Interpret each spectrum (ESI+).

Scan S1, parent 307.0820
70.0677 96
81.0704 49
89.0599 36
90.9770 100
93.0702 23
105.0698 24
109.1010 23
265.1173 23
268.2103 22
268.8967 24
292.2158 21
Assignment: By mass alone: 93.0702 C7H9+, 89.0599 C4H9O2+, 81.0704 C6H9+. Observed at 10.5 min.

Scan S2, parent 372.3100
57.0705 6 C4H9+
67.0551 4 C5H7+
73.0289 19 C3H5O2+
89.0599 7
92.9225 4
95.0860 5 C7H11+
114.0788 5
133.0859 7
251.1533 5
283.2626 100 C18H35O2+ (C3H7NO2 lost)
344.1755 21
355.1937 5
356.2115 42
Assignment: Best ion formula, uncertain: C21H42NO4+. A better scan would help confirm this. Observed at 10.4 min.

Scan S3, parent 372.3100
55.0551 6 C4H7+
57.0707 18 C4H9+
67.0548 4 C5H7+
71.0862 8 C5H11+
73.0290 10 C3H5O2+
81.0703 17 C6H9+
82.0741 6
89.0603 9
95.0860 8 C7H11+
105.0702 5 C8H9+
119.9016 4
130.0203 4
148.1198 6
149.0946 4
162.1353 5
173.0798 5 C8H13O4+
236.8518 5
267.0906 5
283.2626 100 C18H35O2+ (C3H7NO2 lost)
327.2011 4
344.1759 18
345.0484 4
356.2122 62
357.2165 7
366.9890 5
Assignment: Best ion formula, uncertain: C21H42NO4+. Observed at 10.5 min.

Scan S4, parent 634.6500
57.0706 67 C4H9+
59.0499 54 C3H7O+
67.0547 53 C5H7+
71.0860 73 C5H11+
89.0603 53
95.0859 100 C7H11+
Assignment: Best ion formula, uncertain: C42H84NO2+. A better scan would help confirm this. Observed at 10.5 min.
Chance of each structure for C42H80O2 [M+NH4]+: COC(C)(C)CC=CC(C)CC=CC(C)CCCC(C)CCCCC(C)CCCC(C)CCCC(C)C=CCC(C)(C)OC, p=10% | COC(C)(C)CC=CC(C)C=CCC(C)CCCC(C)CCCCC(C)CCCC(C)CCCC(C)C=CCC(C)(C)OC, p=3% | none of these, p=87%

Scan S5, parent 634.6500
57.0703 100 C4H9+
59.0498 94 C3H7O+
67.0546 98 C5H7+
71.0861 75 C5H11+
81.0701 81 C6H9+
89.0599 76
95.0861 98 C7H11+
184.0824 81
223.8619 73
234.2013 61
342.2692 69
357.0742 96
438.3149 75
459.2392 79
Assignment: Best ion formula, uncertain: C42H84NO2+. Observed at 10.5 min.

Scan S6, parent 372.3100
57.0706 16 C4H9+
63.9750 5
71.0861 6 C5H11+
73.0288 25 C3H5O2+
89.0600 9
95.0858 4 C7H11+
133.0857 7
283.2625 100 C18H35O2+ (C3H7NO2 lost)
344.1734 28
356.2115 58
Assignment: Best ion formula, uncertain: C21H42NO4+. A better scan would help confirm this. Observed at 10.4 min.

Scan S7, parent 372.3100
57.0706 25 C4H9+
69.0705 7 C5H9+
71.0862 9 C5H11+
73.0288 26 C3H5O2+
81.0703 8 C6H9+
83.0861 5 C6H11+
89.0600 7
97.8685 4
133.0862 9
223.1223 5
232.9023 5
276.1522 4
283.2628 100 C18H35O2+ (C3H7NO2 lost)
329.3013 4
344.1750 23
356.2113 54
361.2346 4
Assignment: Best ion formula, uncertain: C21H42NO4+. A better scan would help confirm this. Observed at 10.5 min.

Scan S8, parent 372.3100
55.0549 6 C4H7+
57.0706 20 C4H9+
69.0706 7 C5H9+
71.0859 5 C5H11+
73.0289 29 C3H5O2+
89.0600 8
90.9775 6
133.0857 13
169.9321 6
283.2629 100 C18H35O2+ (C3H7NO2 lost)
327.2018 6
344.1754 27
356.2112 67
Assignment: Best ion formula, uncertain: C21H42NO4+. A better scan would help confirm this. Observed at 10.4 min.

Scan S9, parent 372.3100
57.0706 15 C4H9+
71.0862 5 C5H11+
73.0289 15 C3H5O2+
81.0701 6 C6H9+
83.0859 4 C6H11+
87.0757 4
95.0857 6 C7H11+
105.0701 5 C8H9+
283.2624 100 C18H35O2+ (C3H7NO2 lost)
327.2021 4
344.1748 27
356.2118 48
357.2174 4
Assignment: Best ion formula, uncertain: C21H42NO4+. A better scan would help confirm this. Observed at 10.6 min.

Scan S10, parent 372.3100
57.0706 19 C4H9+
69.0706 8 C5H9+
71.0860 5 C5H11+
73.0289 6 C3H5O2+
81.0704 5 C6H9+
83.0862 6 C6H11+
89.0601 9
95.0861 6 C7H11+
283.2629 100 C18H35O2+ (C3H7NO2 lost)
344.1737 21
356.2121 49
Assignment: Best ion formula, uncertain: C21H42NO4+. A better scan would help confirm this. Observed at 10.5 min.

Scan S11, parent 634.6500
57.0706 42 C4H9+
59.0498 49 C3H7O+
64.9679 26
89.0601 100
95.0859 26 C7H11+
191.2009 25
204.0375 25
323.6991 26
368.4498 28
Assignment: Best ion formula, uncertain: C42H84NO2+. Observed at 10.6 min.

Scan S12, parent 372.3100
57.0706 18 C4H9+
71.0860 9 C5H11+
73.0290 21 C3H5O2+
89.0603 8
95.0858 7 C7H11+
121.9333 4
133.0858 6
166.8932 4
198.1265 4
283.2625 100 C18H35O2+ (C3H7NO2 lost)
344.1747 22
356.2115 70
Assignment: Best ion formula, uncertain: C21H42NO4+. A better scan would help confirm this. Observed at 10.4 min.

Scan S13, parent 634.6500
57.0205 37
57.0707 100 C4H9+
59.0498 92 C3H7O+
89.0602 66
147.9896 46
149.9074 45
173.0029 42
338.7168 49
356.6591 55
614.2220 46
Assignment: Best ion formula, uncertain: C42H84NO2+. Observed at 10.5 min.

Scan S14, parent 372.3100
57.0706 18 C4H9+
67.0547 5 C5H7+
69.0703 14 C5H9+
73.0287 6 C3H5O2+
81.0703 7 C6H9+
83.0858 5 C6H11+
95.0859 9 C7H11+
96.0889 5
121.1009 5 C9H13+
148.1203 7
283.2628 100 C18H35O2+ (C3H7NO2 lost)
324.6944 4
344.1749 14
356.2114 49
Assignment: Best ion formula, uncertain: C21H42NO4+. Observed at 10.5 min.

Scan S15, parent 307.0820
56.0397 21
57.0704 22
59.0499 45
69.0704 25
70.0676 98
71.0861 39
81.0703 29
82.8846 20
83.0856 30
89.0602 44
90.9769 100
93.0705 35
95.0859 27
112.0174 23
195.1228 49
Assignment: By mass alone: 95.0859 C7H11+, 93.0705 C7H9+, 89.0602 C4H9O2+, 83.0856 C6H11+, 81.0703 C6H9+, 71.0861 C5H11+, 69.0704 C5H9+, 59.0499 C3H7O+, 57.0704 C4H9+. Observed at 10.5 min.

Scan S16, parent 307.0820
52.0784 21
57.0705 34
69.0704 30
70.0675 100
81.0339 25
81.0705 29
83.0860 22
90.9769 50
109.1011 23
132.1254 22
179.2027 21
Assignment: By mass alone: 83.0860 C6H11+, 81.0705 C6H9+, 69.0704 C5H9+, 57.0705 C4H9+. Observed at 10.5 min.

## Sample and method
Species: Papio
Acquired on: Q Exactive
Preparation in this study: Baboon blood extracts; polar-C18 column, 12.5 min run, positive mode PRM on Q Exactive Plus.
Material: blood
Method: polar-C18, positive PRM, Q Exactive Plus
Dataset: Massive UTEP BB Pos PRM 04192019
MassIVE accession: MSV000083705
